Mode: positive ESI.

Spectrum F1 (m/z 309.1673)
m/z 84.0809 ... 100 C5H10N+, 188.0740 ... 96, 130.0862 ... 66 C6H12NO2+, 170.0634 ... 63, 128.0706 ... 48 C6H10NO2+, 122.0712 ... 44, 309.1674 ... 42 precursor, 274.0919 ... 38, 225.1234 ... 38 C11H17N2O3+ (loss of CH8O4), 121.0283 ... 32 C7H5O2+, 167.0339 ... 27 C8H7O4+, 292.1037 ... 24, 290.1216 ... 23, 81.0337 ... 23 C5H5O+, 197.0443 ... 19, 273.1437 ... 19 C12H21N2O5+ (loss of 2 H2O), 130.0499 ... 17 C5H8NO3+, 102.0913 ... 17 C5H12NO+.
Interpretation: Best ion formula, uncertain: C12H25N2O7+. This scan alone may not settle the call. Estimated probability 0.78. It comes off at 19 s.
Possible structures for C12H24N2O7 [M+H]+ (probability): fructosyl-lysine, NC(CCCCNCC(=O)C(O)C(O)C(O)CO)C(=O)O: 40%; NC(CCCCNCC1(O)OCC(O)C(O)C1O)C(=O)O: 4%; e-Fructoselysine, NC(CCCCNCC1(O)OC(CO)C(O)C1O)C(=O)O: 4%; not listed: 52%

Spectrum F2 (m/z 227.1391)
m/z 227.1385 ... 100 precursor, 116.0706 ... 64 C5H10NO2+, 137.1072 ... 43 C8H13N2+ (loss of C3H6O3), 84.0809 ... 40 C5H10N+, 70.0654 ... 40 C4H8N+, 114.0662 ... 39, 84.0445 ... 34 C4H6NO+, 112.0505 ... 30, 169.0970 ... 22 C8H13N2O2+ (loss of C3H6O), 110.0712 ... 14, 85.0285 ... 14 C4H5O2+, 181.0966 ... 12 C9H13N2O2+ (loss of C2H6O), 97.0284 ... 11 C5H5O2+, 83.0604 ... 11 C4H7N2+, 182.0931 ... 11 C10H14O3+•, 210.0751 ... 10, 140.0341 ... 10 C6H6NO3+ (loss of C5H13N), 96.0443 ... 10 C5H6NO+.
Interpretation: Ion C11H19N2O3+, likely [M+H]+ of C11H18N2O3; structure open. Likely class: Carboxylic acids and derivatives. This scan alone may not settle the call. Estimated probability 0.88. It comes off at 20 s.

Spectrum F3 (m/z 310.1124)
m/z 84.0809 ... 100 C5H10N+, 130.0863 ... 56 C6H12NO2+, 147.1128 ... 42, 273.0536 ... 28, 188.0739 ... 26, 121.0283 ... 22 C7H5O2+, 274.0917 ... 21 C11H16NO7+ (loss of 2 H2O), 167.0338 ... 21 C8H7O4+, 102.0913 ... 18 C5H12NO+, 170.0635 ... 16, 123.0440 ... 16 C7H7O2+, 129.1022 ... 16, 116.0706 ... 14 C5H10NO2+, 255.0429 ... 14, 122.0712 ... 14, 70.0655 ... 13 C4H8N+, 130.0499 ... 13 C5H8NO3+, 197.0441 ... 12 C9H9O5+.
Interpretation: Ion C11H20NO9+, likely [M+H]+ of C11H19NO9; structure open. Estimated probability 0.85. It comes off at 21 s.
Possible structures for C11H19NO9 [M+H]+ (probability): N-acetylneuraminate, CC(=O)NC1C(O)CC(O)(C(=O)O)OC1C(O)C(O)CO: 28%; Aceneuramic acid, CC(=O)NC(C(O)CC(=O)C(=O)O)C(O)C(O)C(O)CO: 9%; CC(=O)NC1C(O)CC2(OC1C(O)C(O)CO)OC2(O)O: 4%; CC(=O)NC(C(O)C(O)CO)C1OC(O)(C(=O)O)CC1O: 4%; not listed: 55%

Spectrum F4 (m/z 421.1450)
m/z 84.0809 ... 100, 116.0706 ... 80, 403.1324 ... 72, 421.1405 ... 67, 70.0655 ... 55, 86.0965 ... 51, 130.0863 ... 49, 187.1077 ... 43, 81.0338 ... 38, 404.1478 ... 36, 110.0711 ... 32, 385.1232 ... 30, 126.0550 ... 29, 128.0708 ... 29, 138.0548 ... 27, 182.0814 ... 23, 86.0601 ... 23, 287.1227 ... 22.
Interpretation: Losses from the precursor: 2 H2O to 385.1232. Ranked ion formulas (unconfirmed): C16H25N2O11+ (score 0.76, explains 87%). If right, neutral C16H24N2O11, [M+H]+. Assuming C16H25N2O11+: fragment formulas: 403.1324 C16H23N2O10+, 385.1232 C16H21N2O9+, 287.1227 C12H19N2O6+, 187.1077 C8H15N2O3+, 182.0814 C9H12NO3+, 138.0548 C7H8NO2+, 130.0863 C6H12NO2+, 128.0708 C6H10NO2+, 126.0550 C6H8NO2+, 116.0706 C5H10NO2+, 86.0965 C5H12N+, 86.0601 C4H8NO+, 84.0809 C5H10N+, 81.0338 C5H5O+, 70.0655 C4H8N+. It comes off at 22 s.

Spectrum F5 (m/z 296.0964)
m/z 84.0809 ... 100 C5H10N+, 152.0568 ... 76, 296.0954 ... 56 precursor, 130.0862 ... 42 C6H12NO2+, 136.0757 ... 41 C8H10NO+, 111.0441 ... 36 C6H7O2+, 70.0654 ... 27 C4H8N+, 138.0553 ... 24 C7H8NO2+, 167.0813 ... 22, 139.0586 ... 19, 154.0863 ... 18 C8H12NO2+, 137.0458 ... 18, 60.0448 ... 18 C2H6NO+, 86.0966 ... 17 C5H12N+, 168.0652 ... 15 C8H10NO3+, 186.0759 ... 15 C8H12NO4+, 144.0656 ... 14 C6H10NO3+, 126.0548 ... 14 C6H8NO2+.
Interpretation: Ion C10H18NO9+, likely [M+H]+ of C10H17NO9; structure open. Likely class: Carboxylic acids and derivatives. This scan alone may not settle the call. Estimated probability 0.89. It comes off at 22 s.
Possible structures for C10H17NO9 [M+H]+ (probability): O=C(O)CC(NCC1(O)OC(CO)C(O)C1O)C(=O)O: 9%; O=C(O)CC(NCC(=O)C(O)C(O)C(O)CO)C(=O)O: 4%; not listed: 87%

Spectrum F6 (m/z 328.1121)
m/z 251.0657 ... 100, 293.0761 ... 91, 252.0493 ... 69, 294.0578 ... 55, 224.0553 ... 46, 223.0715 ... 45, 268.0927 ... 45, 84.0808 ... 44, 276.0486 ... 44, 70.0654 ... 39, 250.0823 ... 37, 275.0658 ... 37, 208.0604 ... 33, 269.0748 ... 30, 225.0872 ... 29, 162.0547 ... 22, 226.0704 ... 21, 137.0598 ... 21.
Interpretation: Reads as metal adduct ion. Estimated probability 0.56. It comes off at 22 s.

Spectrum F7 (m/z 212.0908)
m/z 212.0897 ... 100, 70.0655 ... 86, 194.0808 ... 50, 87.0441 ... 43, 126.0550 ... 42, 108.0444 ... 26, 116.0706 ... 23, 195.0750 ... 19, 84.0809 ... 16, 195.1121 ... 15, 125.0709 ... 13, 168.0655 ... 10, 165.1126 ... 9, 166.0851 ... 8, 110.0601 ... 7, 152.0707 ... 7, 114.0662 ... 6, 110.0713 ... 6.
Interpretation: Losses from the precursor: H2O to 194.0808. Ranked ion formulas (unconfirmed): C10H14NO4+ (score 0.89, explains 67%). If right, neutral C10H13NO4, [M+H]+. Assuming C10H14NO4+: assigned ions: 194.0808 C10H12NO3+, 168.0655 C8H10NO3+, 166.0851 C9H12NO2+, 152.0707 C8H10NO2+, 126.0550 C6H8NO2+, 116.0706 C5H10NO2+, 110.0601 C6H8NO+, 108.0444 C6H6NO+, 87.0441 C4H7O2+, 84.0809 C5H10N+, 70.0655 C4H8N+. It comes off at 23 s.

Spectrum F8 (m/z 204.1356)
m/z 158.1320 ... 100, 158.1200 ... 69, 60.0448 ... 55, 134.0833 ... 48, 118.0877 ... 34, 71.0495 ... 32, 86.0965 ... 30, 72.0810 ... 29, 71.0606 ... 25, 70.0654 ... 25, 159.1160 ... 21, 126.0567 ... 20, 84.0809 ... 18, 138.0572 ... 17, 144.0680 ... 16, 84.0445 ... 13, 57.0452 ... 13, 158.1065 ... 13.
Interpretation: By mass alone: 86.0965 C5H12N+, 84.0809 C5H10N+, 84.0445 C4H6NO+, 72.0810 C4H10N+, 71.0606 C3H7N2+, 70.0654 C4H8N+, 60.0448 C2H6NO+, 57.0452 C2H5N2+. It comes off at 23 s.

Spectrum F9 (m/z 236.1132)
m/z 126.0549 ... 100 C6H8NO2+, 146.0600 ... 94 C9H8NO+ (loss of H10O5), 144.0655 ... 53 C6H10NO3+ (loss of C3H8O3), 190.1437 ... 49, 138.0550 ... 46 C7H8NO2+ (loss of C2H10O4), 84.0809 ... 41 C5H10N+, 84.0445 ... 38 C4H6NO+, 186.0761 ... 33 C8H12NO4+ (loss of CH6O2), 86.0965 ... 28 C5H12N+, 70.0655 ... 28 C4H8N+, 110.0712 ... 27, 60.0449 ... 27 C2H6NO+, 204.0867 ... 25 C8H14NO5+ (loss of CH4O), 86.0602 ... 22 C4H8NO+, 116.0706 ... 18 C5H10NO2+, 72.0811 ... 16 C4H10N+, 108.0444 ... 16 C6H6NO+, 219.0771 ... 15.
Interpretation: Tentatively Methyl 2-acetamido-2-deoxy-glucopyranoside, COC1OC(CO)C(O)C(O)C1NC(C)=O or a related isomer (C9H17NO6, [M+H]+). Likely class: Organooxygen compounds. Estimated probability 0.68. It comes off at 24 s.
Possible structures for C9H17NO6 [M+H]+ (probability): COC1C(O)C(CO)OC(O)C1NC(C)=O: 10%; Methyl 2-acetamido-2-deoxy-glucopyranoside, COC1OC(CO)C(O)C(O)C1NC(C)=O: 9%; not listed: 81%

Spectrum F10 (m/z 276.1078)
m/z 138.0549 ... 100 C7H8NO2+, 112.0757 ... 47 C6H10NO+, 70.0654 ... 38 C4H8N+, 126.0549 ... 27 C6H8NO2+, 144.0655 ... 25 C6H10NO3+, 168.0656 ... 19 C8H10NO3+, 86.0965 ... 12 C5H12N+, 84.0445 ... 10 C4H6NO+, 186.0760 ... 10 C8H12NO4+ (loss of C3H6O3), 85.0285 ... 10 C4H5O2+, 84.0809 ... 10 C5H10N+, 98.0600 ... 9 C5H8NO+, 129.1022 ... 9, 197.0921 ... 9, 139.0586 ... 8, 72.0811 ... 7 C4H10N+, 276.1073 ... 6 precursor, 96.0444 ... 6 C5H6NO+.
Interpretation: The ion is C11H18NO7+. Estimated probability 0.97. It comes off at 24 s.
Possible structures (probability): N-Acetylmuramic Acid, CC(=O)NC1C(O)OC(CO)C(O)C1OC(C)C(=O)O as [M+H-H2O]+: 33%; CC(O)=NC1C2OCC(O2)C(O)C1OC(C)C(=O)O as [M+H]+: 26%; C=CC(=O)N(C(C)=O)C1C(O)OC(CO)C(O)C1O as [M+H]+: 21%; not listed: 20%

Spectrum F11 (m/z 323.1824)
m/z 60.0561 ... 100, 127.0866 ... 42 C6H11N2O+, 264.1339 ... 24 C13H18N3O3+ (loss of CH5N3), 58.0656 ... 8 C3H8N+, 84.0809 ... 8 C5H10N+, 305.1127 ... 7, 238.1550 ... 6 C12H20N3O2+ (loss of C2H3N3O), 86.0965 ... 5 C5H12N+, 132.1019 ... 4 C6H14NO2+, 219.0766 ... 4 C11H11N2O3+, 265.1374 ... 4, 176.0708 ... 3, 70.0654 ... 3, 130.0863 ... 3, 128.0903 ... 2, 150.0553 ... 2, 101.1075 ... 2, 72.0810 ... 2.
Interpretation: Best ion formula, uncertain: C14H23N6O3+. Estimated probability 0.58. It comes off at 24 s.

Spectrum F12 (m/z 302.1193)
m/z 302.1200 ... 100 precursor, 133.0607 ... 22, 143.1179 ... 20, 114.0662 ... 20, 116.0706 ... 18 C5H10NO2+, 84.0809 ... 18 C5H10N+, 110.0713 ... 17, 70.0655 ... 13 C4H8N+, 86.0965 ... 11 C5H12N+, 72.0811 ... 8 C4H10N+, 210.0737 ... 8 C8H13NNaO4+ (loss of C3H8O3), 130.0863 ... 6 C6H12NO2+, 87.0554 ... 5, 173.0922 ... 4, 171.1126 ... 4, 75.0555 ... 4, 208.0607 ... 3, 84.0446 ... 3 C4H6NO+.
Interpretation: Best ion formula, uncertain: C11H21NNaO7+. Another ion of the same compound would help confirm this. Estimated probability 0.54. It comes off at 24 s.

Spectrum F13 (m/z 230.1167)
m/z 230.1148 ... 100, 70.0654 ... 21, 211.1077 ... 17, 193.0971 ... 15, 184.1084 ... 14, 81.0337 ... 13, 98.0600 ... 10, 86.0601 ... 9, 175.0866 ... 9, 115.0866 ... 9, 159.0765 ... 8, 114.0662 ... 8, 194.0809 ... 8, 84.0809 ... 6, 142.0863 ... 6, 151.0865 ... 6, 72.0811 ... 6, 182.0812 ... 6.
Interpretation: By mass alone: 86.0601 C4H8NO+, 84.0809 C5H10N+, 72.0811 C4H10N+, 70.0654 C4H8N+. It comes off at 25 s.

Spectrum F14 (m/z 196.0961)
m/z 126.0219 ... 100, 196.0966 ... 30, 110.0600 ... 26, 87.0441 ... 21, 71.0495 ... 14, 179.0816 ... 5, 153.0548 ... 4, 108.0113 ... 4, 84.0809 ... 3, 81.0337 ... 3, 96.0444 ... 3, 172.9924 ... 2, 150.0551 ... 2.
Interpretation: Ion C10H14NO3+, likely [M+H]+ of C10H13NO3; structure open. Much of the strong signal is not assigned to this ion. It comes off at 25 s.

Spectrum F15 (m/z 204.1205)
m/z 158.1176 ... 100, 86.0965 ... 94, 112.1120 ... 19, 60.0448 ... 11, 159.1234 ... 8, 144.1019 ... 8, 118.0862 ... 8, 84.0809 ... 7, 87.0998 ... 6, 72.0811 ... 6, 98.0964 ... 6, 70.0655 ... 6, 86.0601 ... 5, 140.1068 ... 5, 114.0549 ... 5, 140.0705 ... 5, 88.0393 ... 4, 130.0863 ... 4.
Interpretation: No annotation. It comes off at 25 s.

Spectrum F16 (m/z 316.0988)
m/z 84.0809 ... 100 C5H10N+, 316.1003 ... 94 precursor, 86.0965 ... 93 C5H12N+, 116.0706 ... 62 C5H10NO2+, 70.0654 ... 58 C4H8N+, 129.1022 ... 40, 280.0811 ... 38, 238.0709 ... 35 C11H12NO5+ (loss of H7NaO3), 222.0762 ... 31 C11H12NO4+ (loss of H7NaO4), 72.0811 ... 30 C4H10N+, 255.0973 ... 26, 132.1018 ... 24 C6H14NO2+, 133.0607 ... 23, 173.0923 ... 23, 157.1337 ... 22, 130.0864 ... 22 C6H12NO2+, 264.0865 ... 21, 212.0918 ... 21 C10H14NO4+.
Interpretation: Ion C11H19NNaO8+, likely [M+Na]+ of C11H19NO8; structure open. Estimated probability 0.75. It comes off at 26 s.
Possible structures for C11H19NO8 [M+Na]+ (probability): N-Acetylmuramic Acid, CC(=O)NC1C(O)OC(CO)C(O)C1OC(C)C(=O)O: 18%; CC(=O)N(C(=O)C(C)O)C1C(O)OC(CO)C(O)C1O (in silico): 3%; not listed: 79%

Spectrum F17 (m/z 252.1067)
m/z 136.0618 ... 100 C5H6N5+, 137.0459 ... 40 C5H5N4O+, 120.0809 ... 23 C8H10N+, 207.0765 ... 22, 161.0709 ... 20 C9H9N2O+ (loss of CH5N3O2), 84.0809 ... 19 C5H10N+, 70.0655 ... 13 C4H8N+, 172.0394 ... 13, 104.1070 ... 12, 74.0604 ... 11 C3H8NO+, 86.0966 ... 11, 118.0652 ... 10 C8H8N+, 110.0714 ... 10 C5H8N3+, 117.0547 ... 10 C5H9O3+, 176.0375 ... 8, 87.0442 ... 8 C4H7O2+, 233.0914 ... 8, 116.0704 ... 7 C5H10NO2+.
Interpretation: Tentatively Deoxyadenosine, Nc1ncnc2c1ncn2C1CC(O)C(CO)O1 (C10H13N5O3, [M+H]+). Likely class: Purine nucleosides. Estimated probability 0.64. It comes off at 26 s.
Possible structures for C10H13N5O3 [M+H]+ (probability): Deoxyadenosine, Nc1ncnc2c1ncn2C1CC(O)C(CO)O1: 64%; not listed: 36%

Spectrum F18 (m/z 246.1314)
m/z 86.0966 ... 100 C5H12N+, 132.0656 ... 35 C5H10NO3+, 72.0811 ... 29 C4H10N+, 200.1281 ... 24 C10H18NO3+ (loss of CH2O2), 201.1228 ... 19, 84.0809 ... 14 C5H10N+, 70.0655 ... 11 C4H8N+, 183.1127 ... 10, 246.1325 ... 10 precursor, 129.1023 ... 9, 84.0446 ... 7 C4H6NO+, 116.0707 ... 7 C5H10NO2+, 228.1238 ... 7 C11H18NO4+ (loss of H2O), 118.0863 ... 6 C5H12NO2+, 143.1181 ... 5, 102.0550 ... 5 C4H8NO2+, 182.1169 ... 5 C10H16NO2+ (loss of CH2O2 + H2O), 86.0602 ... 5 C4H8NO+.
Interpretation: Ion C11H20NO5+, likely [M+H]+ of C11H19NO5; structure open. Likely class: Carboxylic acids and derivatives. Estimated probability 0.88. It comes off at 26 s.
Possible structures for C11H19NO5 [M+H]+ (probability): CC(C)CC(C(=O)O)N1CC(O)CC1C(=O)O: 11%; not listed: 89%

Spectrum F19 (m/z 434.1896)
m/z 434.1895 ... 100 precursor, 169.0973 ... 40 C8H13N2O2+, 201.0692 ... 24, 72.0811 ... 20 C4H10N+, 127.0866 ... 15 C6H11N2O+, 323.1567 ... 13 C12H27N4O2S2+, 70.0655 ... 9 C4H8N+, 416.1798 ... 6 C17H30N5O3S2+ (loss of H2O), 306.1295 ... 6 C12H24N3O2S2+, 112.0393 ... 6 C5H6NO2+, 84.0810 ... 5 C5H10N+, 235.0569 ... 5, 112.1121 ... 5 C7H14N+, 392.1790 ... 5 C15H30N5O3S2+ (loss of C2H2O), 183.1130 ... 4 C9H15N2O2+, 257.1972 ... 4 C12H25N4O2+, 240.1708 ... 4 C12H22N3O2+, 272.1428 ... 4 C12H22N3O2S+.
Interpretation: Ion C17H32N5O4S2+, likely [M+H]+ of C17H31N5O4S2; structure open. Likely class: Carboxylic acids and derivatives. Estimated probability 0.87. It comes off at 27 s.

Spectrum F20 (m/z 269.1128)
m/z 182.0813 ... 100 C9H12NO3+ (loss of C3H5NO2), 70.0655 ... 78 C4H8N+, 136.0758 ... 71 C8H10NO+, 60.0449 ... 68 C2H6NO+, 269.1133 ... 66 precursor, 152.0569 ... 61 C7H8N2O2+•, 165.0547 ... 56 C9H9O3+, 127.0867 ... 47 C6H11N2O+, 84.0810 ... 43 C5H10N+, 138.0186 ... 35 C6H4NO3+, 223.1075 ... 34 C11H15N2O3+ (loss of CH2O2), 155.0815 ... 33 C7H11N2O2+, 110.0713 ... 33, 253.1546 ... 28, 98.0237 ... 27 C4H4NO2+, 116.0708 ... 23 C5H10NO2+, 152.0707 ... 22 C8H10NO2+, 195.0765 ... 20 C9H11N2O3+ (loss of C3H6O2).
Interpretation: Tentatively Ser-Tyr, NC(CO)C(=O)NC(Cc1ccc(O)cc1)C(=O)O or a related isomer (C12H16N2O5, [M+H]+). Likely class: Carboxylic acids and derivatives. This scan alone may not settle the call. Estimated probability 0.62. It comes off at 27 s.
Possible structures for C12H16N2O5 [M+H]+ (probability): Ser-Tyr, NC(CO)C(=O)NC(Cc1ccc(O)cc1)C(=O)O: 62%; not listed: 38%

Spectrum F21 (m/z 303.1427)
m/z 110.0714 ... 100 C5H8N3+, 143.1180 ... 28 C7H15N2O+, 86.0965 ... 20 C5H12N+, 116.0707 ... 17 C5H10NO2+, 84.0810 ... 17 C5H10N+, 72.0811 ... 15 C4H10N+, 70.0655 ... 15 C4H8N+, 285.1342 ... 8 C15H17N4O2+ (loss of H2O), 156.0767 ... 8 C6H10N3O2+, 133.0607 ... 7 C4H9N2O3+, 114.0663 ... 7 C4H8N3O+, 171.1129 ... 6 C8H15N2O2+, 256.0750 ... 6, 129.1023 ... 5 C6H13N2O+, 111.0747 ... 5, 257.1379 ... 5 C14H17N4O+ (loss of CH2O2), 138.0659 ... 4 C6H8N3O+, 185.0921 ... 4.
Interpretation: Best ion formula, uncertain: C15H19N4O3+. This scan alone may not settle the call. Estimated probability 0.63. It comes off at 28 s.

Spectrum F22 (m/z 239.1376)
m/z 102.0914 ... 100 C5H12NO+, 58.0656 ... 54 C3H8N+, 239.1367 ... 27 precursor, 136.0758 ... 25 C8H10NO+, 140.0342 ... 16 C6H6NO3+ (loss of C6H13N), 150.0551 ... 14 C8H8NO2+ (loss of C4H11NO), 182.0812 ... 13 C9H12NO3+ (loss of C3H7N), 165.0547 ... 12 C9H9O3+ (loss of C3H10N2), 72.0811 ... 12 C4H10N+, 194.0812 ... 10 C10H12NO3+ (loss of C2H7N), 84.0809 ... 10 C5H10N+, 193.0972 ... 10 C10H13N2O2+ (loss of C2H6O), 224.0905 ... 6, 103.0946 ... 6, 222.0753 ... 5, 176.0704 ... 5 C10H10NO2+ (loss of C2H9NO), 70.0654 ... 5 C4H8N+, 87.0442 ... 4 C4H7O2+.
Interpretation: Best ion formula, uncertain: C12H19N2O3+. This scan alone may not settle the call. Estimated probability 0.85. It comes off at 28 s.

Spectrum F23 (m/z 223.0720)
m/z 108.0444 ... 100 C6H6NO+, 178.0721 ... 94, 206.0450 ... 49 C10H8NO4+ (loss of NH3), 162.0551 ... 47 C9H8NO2+ (loss of CH3NO2), 178.0497 ... 44 C9H8NO3+ (loss of CH3NO), 80.0497 ... 12 C5H6N+, 160.0394 ... 10 C9H6NO2+ (loss of CH5NO2), 165.0545 ... 9 C9H9O3+ (loss of CH2N2O), 58.0656 ... 7, 109.0478 ... 7, 195.0766 ... 7 C9H11N2O3+ (loss of CO), 84.0809 ... 7, 207.0486 ... 7, 87.0441 ... 6 C4H7O2+, 136.0394 ... 6 C7H6NO2+ (loss of C3H5NO2), 138.0550 ... 5 C7H8NO2+ (loss of C3H3NO2), 134.0599 ... 5 C8H8NO+ (loss of C2H3NO3), 179.0537 ... 5.
Interpretation: Ion C10H11N2O4+, likely [M+H]+ of C10H10N2O4; structure open. Estimated probability 0.71. It comes off at 28 s.

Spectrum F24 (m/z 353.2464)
m/z 353.2439 ... 100 precursor, 84.0810 ... 51 C5H10N+, 335.2326 ... 36 C19H31N2O3+ (loss of H2O), 130.0863 ... 24 C6H12NO2+, 290.2110 ... 18 C18H28NO2+ (loss of CH5NO2), 70.0655 ... 17 C4H8N+, 110.0715 ... 10, 308.2215 ... 10 C18H30NO3+ (loss of CH3NO), 128.0707 ... 10 C6H10NO2+, 116.0707 ... 10 C5H10NO2+, 336.2350 ... 8, 86.0966 ... 8 C5H12N+, 72.0811 ... 8 C4H10N+, 136.0756 ... 8 C8H10NO+, 148.1124 ... 7 C10H14N+, 206.1541 ... 6 C13H20NO+, 129.1022 ... 6 C6H13N2O+, 208.1696 ... 6 C13H22NO+.
Interpretation: Ion C19H33N2O4+, likely [M+H]+ of C19H32N2O4; structure open. Estimated probability 0.81. It comes off at 28 s.

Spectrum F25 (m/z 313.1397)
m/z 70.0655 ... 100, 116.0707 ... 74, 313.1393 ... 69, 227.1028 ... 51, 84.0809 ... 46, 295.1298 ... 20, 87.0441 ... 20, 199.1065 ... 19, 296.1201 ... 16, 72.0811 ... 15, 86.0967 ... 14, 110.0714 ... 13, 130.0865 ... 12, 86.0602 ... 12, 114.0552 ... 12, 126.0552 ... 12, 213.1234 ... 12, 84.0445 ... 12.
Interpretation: Losses from the precursor: H2O to 295.1298. Ranked ion formulas (unconfirmed): C14H21N2O6+ (score 0.55, explains 88%). If right, neutral C14H20N2O6, [M+H]+. Assuming C14H21N2O6+: peaks explained: 295.1298 C14H19N2O5+, 227.1028 C10H15N2O4+, 213.1234 C10H17N2O3+, 199.1065 C9H15N2O3+, 130.0865 C6H12NO2+, 126.0552 C6H8NO2+, 116.0707 C5H10NO2+, 114.0552 C5H8NO2+, 87.0441 C4H7O2+, 86.0967 C5H12N+, 86.0602 C4H8NO+, 84.0809 C5H10N+, 84.0445 C4H6NO+, 72.0811 C4H10N+, 70.0655 C4H8N+. It comes off at 29 s.

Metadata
Organism: Mus musculus
Acquired on: Q Exactive
Preparation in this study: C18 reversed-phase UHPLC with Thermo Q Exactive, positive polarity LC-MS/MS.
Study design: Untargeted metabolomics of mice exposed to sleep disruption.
Treatment: sleep disruption (group not specified)
Method: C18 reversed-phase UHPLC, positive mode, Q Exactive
Strain: C57BL/6N
Title: ONR MouseStudy
Tags: Sleep disruption
Repository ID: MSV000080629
